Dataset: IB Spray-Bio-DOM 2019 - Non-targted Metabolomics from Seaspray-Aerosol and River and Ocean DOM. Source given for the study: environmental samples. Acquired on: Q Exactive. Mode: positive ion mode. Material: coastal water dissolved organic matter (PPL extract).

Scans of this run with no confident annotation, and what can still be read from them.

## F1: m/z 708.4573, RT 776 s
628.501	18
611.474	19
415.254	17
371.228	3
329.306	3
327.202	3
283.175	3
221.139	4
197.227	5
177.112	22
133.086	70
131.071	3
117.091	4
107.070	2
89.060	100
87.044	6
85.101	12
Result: Likely formula C32H66O13S ([M+NH4]+, ion C32H70NO13S+).
Peaks:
611.474 C32H67O10+ (H3NO3S lost)
415.254 C18H39O10+
221.139 C10H21O5+
197.227 C14H29+
177.112 C8H17O4+
117.091 C6H13O2+
89.060 C4H9O2+
87.044 C4H7O2+
85.101 C6H13+
Chance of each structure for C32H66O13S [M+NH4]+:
CCCCCCCCCCCCCCOCCOCCOCCOCCOCCOCCOCCOCCOCCOS(=O)(=O)O: 0.50
none of these: 0.50

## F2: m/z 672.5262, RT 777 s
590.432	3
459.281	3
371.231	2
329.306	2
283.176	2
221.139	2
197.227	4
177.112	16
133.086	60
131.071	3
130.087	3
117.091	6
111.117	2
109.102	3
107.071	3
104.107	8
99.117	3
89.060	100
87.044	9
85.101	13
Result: Likely formula C34H70O11 ([M+NH4]+, ion C34H74NO11+).
Peaks:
197.227 C14H29+
177.112 C8H17O4+
117.091 C6H13O2+
89.060 C4H9O2+
87.044 C4H7O2+
85.101 C6H13+
Chance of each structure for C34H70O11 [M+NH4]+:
CCCCCCCCCCCCCCOCCOCCOCCOCCOCCOCCOCCOCCOCCOCCO: 0.28
CCCCCCCCCCCCC(C)OCCOCCOCCOCCOCCOCCOCCOCCOCCOCCO (in silico): 0.05
none of these: 0.67

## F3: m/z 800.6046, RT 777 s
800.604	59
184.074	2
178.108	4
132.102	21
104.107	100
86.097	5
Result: Ion formula probably C48H82NO8+.
Peaks:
800.604 C48H82NO8+ (precursor)
132.102 C6H14NO2+
104.107 C5H14NO+
86.097 C5H12N+

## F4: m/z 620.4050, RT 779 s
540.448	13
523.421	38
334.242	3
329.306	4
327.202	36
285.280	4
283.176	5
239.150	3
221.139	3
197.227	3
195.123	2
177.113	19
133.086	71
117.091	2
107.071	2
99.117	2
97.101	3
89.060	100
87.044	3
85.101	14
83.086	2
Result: Likely CCCCCCCCCCCCCCOCCOCCOCCOCCOCCOCCOCCOS(=O)(=O)O or a close isomer (C28H58O11S, [M+NH4]+). Class: Organic sulfuric acids and derivatives.
Peaks:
523.421 C28H59O8+ (H3NO3S lost)
329.306 C20H41O3+
327.202 C14H31O8+
283.176 C12H27O7+
177.113 C8H17O4+
89.060 C4H9O2+
85.101 C6H13+
Chance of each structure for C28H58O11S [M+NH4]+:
CCCCCCCCCCCCCCOCCOCCOCCOCCOCCOCCOCCOS(=O)(=O)O: 0.72
none of these: 0.28

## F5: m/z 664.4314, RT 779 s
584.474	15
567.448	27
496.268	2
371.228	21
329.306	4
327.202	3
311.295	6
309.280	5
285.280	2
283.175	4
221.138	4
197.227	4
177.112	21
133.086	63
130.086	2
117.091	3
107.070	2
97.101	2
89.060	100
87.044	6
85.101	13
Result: Tentatively CCCCCCCCCCCCCCOCCOCCOCCOCCOCCOCCOCCOCCOS(=O)(=O)O or a related isomer (C30H62O12S, [M+NH4]+). Class: Organic sulfuric acids and derivatives.
Peaks:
567.448 C30H63O9+ (H3NO3S lost)
371.228 C16H35O9+
311.295 C20H39O2+
309.280 C20H37O2+
283.175 C12H27O7+
221.138 C10H21O5+
177.112 C8H17O4+
89.060 C4H9O2+
87.044 C4H7O2+
85.101 C6H13+
Chance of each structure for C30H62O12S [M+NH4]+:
CCCCCCCCCCCCCCOCCOCCOCCOCCOCCOCCOCCOCCOS(=O)(=O)O: 0.69
none of these: 0.31

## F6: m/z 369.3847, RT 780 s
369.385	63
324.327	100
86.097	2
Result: Likely Stearamidopropyl dimethylamine, CCCCCCCCCCCCCCCCCC(=O)NCCCN(C)C or a close isomer (C23H48N2O, [M+H]+).
Peaks:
369.385 C23H49N2O+ (precursor)
324.327 C21H42NO+ (C2H7N lost)
Chance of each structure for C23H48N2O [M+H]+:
Stearamidopropyl dimethylamine, CCCCCCCCCCCCCCCCCC(=O)NCCCN(C)C: 0.81
none of these: 0.19

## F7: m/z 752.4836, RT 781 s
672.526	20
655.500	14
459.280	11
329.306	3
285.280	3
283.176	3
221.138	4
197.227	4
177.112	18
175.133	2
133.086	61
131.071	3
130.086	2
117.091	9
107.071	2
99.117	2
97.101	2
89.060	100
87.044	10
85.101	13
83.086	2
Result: Tentatively CCCCCCCCCCCCCCOCCOCCOCCOCCOCCOCCOCCOCCOCCOCCOS(=O)(=O)O or a related isomer (C34H70O14S, [M+NH4]+).
Peaks:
655.500 C34H71O11+ (H3NO3S lost)
459.280 C20H43O11+
197.227 C14H29+
177.112 C8H17O4+
117.091 C6H13O2+
89.060 C4H9O2+
87.044 C4H7O2+
85.101 C6H13+
Chance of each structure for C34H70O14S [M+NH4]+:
CCCCCCCCCCCCCCOCCOCCOCCOCCOCCOCCOCCOCCOCCOCCOS(=O)(=O)O: 0.57
none of these: 0.43

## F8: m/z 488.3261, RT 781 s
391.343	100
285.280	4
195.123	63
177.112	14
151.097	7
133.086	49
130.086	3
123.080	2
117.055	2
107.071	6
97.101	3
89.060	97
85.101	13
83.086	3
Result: Likely CCCCCCCCCCCCCCOCCOCCOCCOCCOS(=O)(=O)O or a close isomer (C22H46O8S, [M+NH4]+). Class: Organic sulfuric acids and derivatives.
Peaks:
391.343 C22H47O5+ (H3NO3S lost)
285.280 C18H37O2+
195.123 C8H19O5+
177.112 C8H17O4+
151.097 C6H15O4+
107.071 C4H11O3+
89.060 C4H9O2+
85.101 C6H13+
Chance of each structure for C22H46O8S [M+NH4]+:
CCCCCCCCCCCCCCOCCOCCOCCOCCOS(=O)(=O)O: 0.74
none of these: 0.26

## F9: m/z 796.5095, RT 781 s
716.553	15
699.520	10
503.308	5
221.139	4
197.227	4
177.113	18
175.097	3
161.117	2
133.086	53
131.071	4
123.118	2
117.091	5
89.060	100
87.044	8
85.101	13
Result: Tentatively CCCCCCCCCCCCCCOCCOCCOCCOCCOCCOCCOCCOCCOCCOCCOCCOS(=O)(=O)O or a related isomer (C36H74O15S, [M+NH4]+).
Peaks:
503.308 C22H47O12+
221.139 C10H21O5+
197.227 C14H29+
177.113 C8H17O4+
117.091 C6H13O2+
89.060 C4H9O2+
87.044 C4H7O2+
85.101 C6H13+
Chance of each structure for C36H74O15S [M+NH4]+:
CCCCCCCCCCCCCCOCCOCCOCCOCCOCCOCCOCCOCCOCCOCCOCCOS(=O)(=O)O: 0.56
none of these: 0.44

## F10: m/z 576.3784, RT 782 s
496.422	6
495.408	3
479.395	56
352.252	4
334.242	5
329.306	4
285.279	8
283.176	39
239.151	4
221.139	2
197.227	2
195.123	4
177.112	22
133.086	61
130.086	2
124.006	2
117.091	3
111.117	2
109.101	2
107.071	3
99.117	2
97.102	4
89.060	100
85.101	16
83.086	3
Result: Tentatively CCCCCCCCCCCCCCOCCOCCOCCOCCOCCOCCOS(=O)(=O)O or a related isomer (C26H54O10S, [M+NH4]+).
Peaks:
479.395 C26H55O7+ (H3NO3S lost)
352.252 C17H38NO4S+
285.279 C18H37O2+
283.176 C12H27O7+
177.112 C8H17O4+
89.060 C4H9O2+
85.101 C6H13+
Chance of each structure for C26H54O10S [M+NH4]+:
CCCCCCCCCCCCCCOCCOCCOCCOCCOCCOCCOS(=O)(=O)O: 0.53
none of these: 0.47

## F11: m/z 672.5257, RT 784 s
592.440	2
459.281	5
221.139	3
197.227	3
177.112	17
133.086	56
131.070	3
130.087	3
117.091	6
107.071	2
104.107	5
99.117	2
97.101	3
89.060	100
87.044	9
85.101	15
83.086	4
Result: Likely formula C34H70O11 ([M+NH4]+, ion C34H74NO11+).
Peaks:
459.281 C20H43O11+
177.112 C8H17O4+
117.091 C6H13O2+
89.060 C4H9O2+
87.044 C4H7O2+
85.101 C6H13+
Chance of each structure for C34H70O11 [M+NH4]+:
CCCCCCCCCCCCCCOCCOCCOCCOCCOCCOCCOCCOCCOCCOCCO: 0.28
CCCCCCCCCCCCC(C)OCCOCCOCCOCCOCCOCCOCCOCCOCCOCCO (in silico): 0.05
none of these: 0.67

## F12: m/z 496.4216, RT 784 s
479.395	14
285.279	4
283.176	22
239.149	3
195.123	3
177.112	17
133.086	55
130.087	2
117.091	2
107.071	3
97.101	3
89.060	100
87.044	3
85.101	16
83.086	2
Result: Likely formula C26H54O7 ([M+NH4]+, ion C26H58NO7+).
Peaks:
479.395 C26H55O7+ (NH3 lost)
283.176 C12H27O7+
85.101 C6H13+
Chance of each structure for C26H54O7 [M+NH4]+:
3,6,9,12,15,18-Hexaoxadotriacontan-1-ol, CCCCCCCCCCCCCCOCCOCCOCCOCCOCCOCCO: 0.30
CCCCCCCCCCCCC(C)OCCOCCOCCOCCOCCOCCO (in silico): 0.07
none of these: 0.63

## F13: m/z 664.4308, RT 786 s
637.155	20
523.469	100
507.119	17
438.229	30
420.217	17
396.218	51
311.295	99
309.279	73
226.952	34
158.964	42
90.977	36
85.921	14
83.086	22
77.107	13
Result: The ion is C30H66NO12S+. A better scan would help confirm this.

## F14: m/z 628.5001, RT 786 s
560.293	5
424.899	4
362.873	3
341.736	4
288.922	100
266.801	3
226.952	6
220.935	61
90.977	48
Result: Ion formula probably C32H70NO10+. A better scan would help confirm this. Much of the strong signal is not assigned to this ion.

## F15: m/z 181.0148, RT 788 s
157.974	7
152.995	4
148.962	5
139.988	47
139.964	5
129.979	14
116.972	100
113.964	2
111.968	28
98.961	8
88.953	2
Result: Likely inorganic or metal-containing ion.
